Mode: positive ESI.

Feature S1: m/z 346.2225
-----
  346.223 100 [C17H32NO6+ precursor]
  160.096 13 [C7H14NO3+ loss of C10H18O3]
  204.064 8
  86.096 4 [C5H12N+]
  311.089 4
  328.212 4 [C17H30NO5+ loss of H2O]
  199.108 3
  190.158 3 [C13H20N+ loss of C4H12O6]
  55.893 3
-----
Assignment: Tentative composition C17H32NO6+. A better scan would help confirm this. Estimated probability 0.73. RT 169 s.

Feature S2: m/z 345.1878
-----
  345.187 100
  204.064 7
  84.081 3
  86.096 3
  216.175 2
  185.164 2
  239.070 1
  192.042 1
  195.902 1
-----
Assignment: Small ions: 86.096 C5H12N+, 84.081 C5H10N+. RT 172 s.

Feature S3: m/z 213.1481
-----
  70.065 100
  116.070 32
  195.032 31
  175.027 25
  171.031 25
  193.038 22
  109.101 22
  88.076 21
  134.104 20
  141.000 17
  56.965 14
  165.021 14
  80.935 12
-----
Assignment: Small ions: 109.101 C8H13+. RT 162 s.

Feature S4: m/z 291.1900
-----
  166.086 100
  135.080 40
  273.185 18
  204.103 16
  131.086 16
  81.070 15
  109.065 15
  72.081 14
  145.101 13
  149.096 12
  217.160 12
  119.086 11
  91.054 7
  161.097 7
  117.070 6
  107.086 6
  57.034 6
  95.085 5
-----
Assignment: Small ions: 145.101 C11H13+, 131.086 C10H11+, 119.086 C9H11+, 117.070 C9H9+, 107.086 C8H11+, 95.085 C7H11+, 91.054 C7H7+, 81.070 C6H9+, 72.081 C4H10N+, 57.034 C3H5O+. RT 182 s.

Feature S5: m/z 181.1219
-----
  121.101 100 [C9H13+ loss of C2H4O2]
  163.111 12 [C11H15O+ loss of H2O]
  135.116 11 [C10H15+ loss of CH2O2]
  181.121 11 [C11H17O2+ precursor]
  93.070 9 [C7H9+ loss of C4H8O2]
  81.070 9 [C6H9+ loss of C5H8O2]
  119.085 7 [C9H11+ loss of C2H6O2]
  145.101 7 [C11H13+ loss of 2 H2O]
  79.054 6 [C6H7+ loss of C5H10O2]
  107.085 6 [C8H11+ loss of C3H6O2]
  122.104 5
  80.050 5
  136.076 4
-----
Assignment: Ion C11H17O2+, likely [M+H]+ of C11H16O2; structure open. Estimated probability 0.90. RT 160 s.

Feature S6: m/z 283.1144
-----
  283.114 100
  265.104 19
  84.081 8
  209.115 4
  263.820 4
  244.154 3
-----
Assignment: Neutral losses: H2O to 265.104, C2H2O3 to 209.115. RT 183 s.

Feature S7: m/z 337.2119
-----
  337.211 100 [C18H29N2O4+ precursor]
  219.149 45 [C13H19N2O+ loss of C5H10O3]
  101.059 35 [C5H9O2+]
  55.055 22 [C4H7+]
  237.159 17 [C13H21N2O2+ loss of C5H8O2]
  83.049 11 [C5H7O+]
  191.154 5 [C12H19N2+ loss of C6H10O4]
  84.081 4 [C5H10N+]
  153.091 3 [C9H13O2+ loss of C9H16N2O2]
  59.050 3 [C3H7O+]
  294.677 2
  282.013 2
-----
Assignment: Tentative composition C18H29N2O4+. A better scan would help confirm this. Estimated probability 0.72. RT 181 s.

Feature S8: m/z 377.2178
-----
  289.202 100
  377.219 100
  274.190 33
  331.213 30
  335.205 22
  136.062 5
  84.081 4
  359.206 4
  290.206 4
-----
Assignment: Neutral losses: CH2O2 to 331.213. Formula candidates: C19H29N4O4+, score 0.55. If right, neutral C19H28N4O4, [M+H]+. Assuming C19H29N4O4+: peaks explained: 359.206 C19H27N4O3+, 331.213 C18H27N4O2+, 289.202 C16H25N4O+, 274.190 C16H24N3O+, 84.081 C5H10N+. RT 173 s.

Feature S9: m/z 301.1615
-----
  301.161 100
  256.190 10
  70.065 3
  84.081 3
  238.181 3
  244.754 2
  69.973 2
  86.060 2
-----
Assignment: Small ions: 86.060 C4H8NO+, 84.081 C5H10N+, 70.065 C4H8N+. RT 165 s.

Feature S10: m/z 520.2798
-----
  206.117 100 [C12H16NO2+]
  520.279 34 [C30H38N3O5+ precursor]
  425.243 21 [C25H33N2O4+ loss of C5H5NO]
  220.133 21 [C13H18NO2+]
  107.049 17 [C7H7O+]
  112.112 12 [C7H14N+]
  149.059 6 [C9H9O2+]
  277.190 4 [C16H25N2O2+]
-----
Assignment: Tentative composition C30H38N3O5+. A better scan would help confirm this. Estimated probability 0.84. RT 182 s.

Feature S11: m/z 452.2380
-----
  146.081 100 [C6H12NO3+]
  100.075 43 [C5H10NO+]
  259.164 42 [C12H23N2O4+ loss of C10H11NO3]
  86.096 24 [C5H12N+]
  170.047 6
  371.238 6
  358.097 5
-----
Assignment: Ion C22H34N3O7+, likely [M+H]+ of C22H33N3O7; structure open. Class: Carboxylic acids and derivatives. Estimated probability 0.88. RT 180 s.

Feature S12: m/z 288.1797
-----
  128.070 100 [C6H10NO2+ loss of C8H16O3]
  156.065 58 [C7H10NO3+ loss of C7H16O2]
  174.076 45 [C7H12NO4+ loss of C7H14O]
  101.060 13 [C5H9O2+ loss of C9H17NO3]
  241.194 6
  288.180 4 [C14H26NO5+ precursor]
-----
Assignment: Ion C14H26NO5+, likely [M+H]+ of C14H25NO5; structure open. Class: Carboxylic acids and derivatives. Estimated probability 0.89. RT 165 s.

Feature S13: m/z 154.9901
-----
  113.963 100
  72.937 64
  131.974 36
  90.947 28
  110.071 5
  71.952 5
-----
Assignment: Likely inorganic or metal-containing ion. Estimated probability 0.80. RT 167 s.

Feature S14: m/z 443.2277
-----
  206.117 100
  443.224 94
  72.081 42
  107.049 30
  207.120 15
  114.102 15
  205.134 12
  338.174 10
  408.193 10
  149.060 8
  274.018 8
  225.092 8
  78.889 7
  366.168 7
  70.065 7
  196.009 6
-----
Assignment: Small ions: 114.102 C5H12N3+, 107.049 C7H7O+, 72.081 C4H10N+, 70.065 C4H8N+. RT 166 s.

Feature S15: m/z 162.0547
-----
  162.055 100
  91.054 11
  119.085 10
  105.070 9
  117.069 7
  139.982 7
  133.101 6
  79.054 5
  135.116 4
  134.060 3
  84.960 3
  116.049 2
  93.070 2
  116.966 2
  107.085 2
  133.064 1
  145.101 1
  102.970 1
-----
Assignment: Tentative composition C9H8NO2+. A better scan would help confirm this. RT 166 s.

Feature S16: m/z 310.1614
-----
  310.161 100 [C14H25NNaO5+ precursor]
  292.150 69 [C14H23NNaO4+ loss of H2O]
  228.047 53
  81.070 32 [C6H9+]
  109.065 31 [C7H9O+]
  229.053 22
  126.091 18 [C7H12NO+ loss of C7H13NaO4]
  99.080 16 [C6H11O+]
  291.195 15
  79.054 7 [C6H7+]
  93.070 6 [C7H9+]
  125.096 5 [C8H13O+ loss of C6H12NNaO4]
  83.085 5 [C6H11+]
  95.086 5 [C7H11+]
  67.054 4 [C5H7+]
  127.075 4 [C7H11O2+ loss of C7H14NNaO3]
  133.101 4 [C10H13+ loss of C4H12NNaO5]
  109.101 4 [C8H13+]
-----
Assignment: Ion C14H25NNaO5+, likely [M+Na]+ of C14H25NO5; structure open. Another ion of the same compound would help confirm this. Estimated probability 0.88. RT 186 s.

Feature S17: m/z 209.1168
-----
  149.096 100 [C10H13O+ loss of C2H4O2]
  145.101 81 [C11H13+ loss of CH2O2 + H2O]
  163.111 74 [C11H15O+ loss of CH2O2]
  131.085 54 [C10H11+ loss of C2H6O3]
  209.116 54 [C12H17O3+ precursor]
  191.106 51 [C12H15O2+ loss of H2O]
  121.101 47 [C9H13+ loss of C3H4O3]
  135.116 46 [C10H15+ loss of C2H2O3]
  167.106 25 [C10H15O2+ loss of C2H2O]
  107.085 19 [C8H11+ loss of C4H6O3]
  119.085 17 [C9H11+ loss of C3H6O3]
  67.054 15 [C5H7+ loss of C7H10O3]
  93.070 15 [C7H9+ loss of C5H8O3]
  79.054 7 [C6H7+ loss of C6H10O3]
  147.080 7 [C10H11O+ loss of C2H6O2]
  91.054 6 [C7H7+ loss of C5H10O3]
  107.049 6 [C7H7O+ loss of C5H10O2]
  150.099 5
-----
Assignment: [M+H-H2O]+ of C12H18O4; a weak lead is 12-hydroxyjasmonic acid, O=C(O)CC1CCC(=O)C1CC=CCCO or something close to it. Estimated probability 0.62. RT 160 s.
Candidates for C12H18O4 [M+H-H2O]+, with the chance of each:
12-hydroxyjasmonic acid, O=C(O)CC1CCC(=O)C1CC=CCCO (0.22)
4'-hydroxyjasmonic acid, CC(O)C=CCC1C(=O)CCC1CC(=O)O (0.06)
something else (0.72)

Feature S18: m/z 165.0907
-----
  119.085 100 [C9H11+ loss of CH2O2]
  91.054 33 [C7H7+ loss of C3H6O2]
  137.096 31 [C9H13O+ loss of CO]
  165.090 15 [C10H13O2+ precursor]
  142.967 12
  147.080 11 [C10H11O+ loss of H2O]
  120.081 7
  93.070 6 [C7H9+ loss of C3H4O2]
-----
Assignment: Ion C10H13O2+, likely [M+H]+ of C10H12O2; structure open. Estimated probability 0.86. RT 163 s.

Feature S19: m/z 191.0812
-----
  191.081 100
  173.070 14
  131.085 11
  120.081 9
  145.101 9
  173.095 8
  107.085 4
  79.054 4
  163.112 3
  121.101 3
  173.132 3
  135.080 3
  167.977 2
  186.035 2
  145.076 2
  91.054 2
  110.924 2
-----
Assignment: Tentative composition C10H11N2O2+. Possibly formed in the source. RT 173 s.

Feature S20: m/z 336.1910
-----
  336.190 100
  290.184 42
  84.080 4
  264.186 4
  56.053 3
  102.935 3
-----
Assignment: Tentative composition C17H26N3O4+. Another ion of the same compound would help confirm this. RT 174 s.

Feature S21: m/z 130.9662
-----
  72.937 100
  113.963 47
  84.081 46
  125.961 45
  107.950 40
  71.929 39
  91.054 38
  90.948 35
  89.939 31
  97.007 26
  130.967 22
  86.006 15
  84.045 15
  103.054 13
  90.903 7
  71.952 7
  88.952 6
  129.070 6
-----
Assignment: Likely inorganic or metal-containing ion. Estimated probability 0.80. RT 169 s.

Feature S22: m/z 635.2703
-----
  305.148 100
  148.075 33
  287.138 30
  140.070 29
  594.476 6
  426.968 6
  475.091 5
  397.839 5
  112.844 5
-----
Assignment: Ion C31H41N2O12+, likely [M+H]+ of C31H40N2O12; structure open. The selected precursor is its M+2 isotope peak. Estimated probability 0.71. RT 185 s.

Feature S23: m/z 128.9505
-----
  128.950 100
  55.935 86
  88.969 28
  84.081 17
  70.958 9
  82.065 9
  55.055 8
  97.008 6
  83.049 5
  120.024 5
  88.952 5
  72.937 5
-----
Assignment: Likely inorganic or metal-containing ion. Estimated probability 0.80. RT 180 s.

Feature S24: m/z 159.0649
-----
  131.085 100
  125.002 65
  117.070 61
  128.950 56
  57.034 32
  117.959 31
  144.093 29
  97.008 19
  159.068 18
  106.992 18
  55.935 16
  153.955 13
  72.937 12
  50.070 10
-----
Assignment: Tentative composition C7H11O4+. A better scan would help confirm this. RT 188 s.

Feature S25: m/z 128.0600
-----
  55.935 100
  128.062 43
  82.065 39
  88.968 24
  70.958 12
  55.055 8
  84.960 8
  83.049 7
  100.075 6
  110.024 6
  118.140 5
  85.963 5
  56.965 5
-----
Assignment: Small ions: 83.049 C5H7O+, 82.065 C5H8N+, 55.055 C4H7+. RT 165 s.

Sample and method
Sample origin: Mus musculus
Acquired on: Q Exactive
Sample: extract: methanol-water (1:1); time: surgery; strain: C57BL/6N; treatment: BBS (control); method: C18 reverse phase, positive mode, Q Exactive; latitude and longitude as deposited: 42.06 N, 87.67 W; sleep: sleep deprivation; material: stool
Study: ONR Primary - Stool
